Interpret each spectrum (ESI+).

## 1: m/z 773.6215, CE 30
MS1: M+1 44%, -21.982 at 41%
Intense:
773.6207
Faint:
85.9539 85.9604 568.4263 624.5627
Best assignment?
Best ion formula, uncertain: C53H82NaO2+. Another ion of the same compound would help confirm this. RT 8.7 min.

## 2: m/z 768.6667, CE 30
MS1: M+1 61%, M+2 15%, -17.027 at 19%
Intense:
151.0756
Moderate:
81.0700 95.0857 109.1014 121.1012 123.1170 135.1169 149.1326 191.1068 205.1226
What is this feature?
Likely formula C53H82O2 ([M+NH4]+, ion C53H86NO2+). Class: Prenol lipids. RT 8.7 min.
Chance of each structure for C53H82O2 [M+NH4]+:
plastochromanol 8, CC(C)=CCCC(C)=CCCC(C)=CCCC(C)=CCCC(C)=CCCC(C)=CCCC(C)=CCCC(C)=CCCC1(C)CCc2cc(O)c(C)c(C)c2O1 25%
plastoquinol-9, CC(C)=CCCC(C)=CCCC(C)=CCCC(C)=CCCC(C)=CCCC(C)=CCCC(C)=CCCC(C)=CCCC(C)=CCc1cc(O)c(C)c(C)c1O 22%
none of these 53%

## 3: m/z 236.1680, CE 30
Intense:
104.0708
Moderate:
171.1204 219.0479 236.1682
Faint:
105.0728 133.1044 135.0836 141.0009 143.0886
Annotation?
Fragments with one fitting formula: 104.0708 C4H10NO2+. Formula candidates: C11H26NO2S+ (54% of fragment height). Top candidate: [M+H]+ of C11H25NO2S. RT 8.7 min.

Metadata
Source: Arabidopsis thaliana
Instrument: Thermo Q Exactive HF hybrid Orbitrap
Material: plant tissue
Method: lipidomics, CSH C18, positive mode
Title: Arabidopsis Nit1 knockout metabolomics
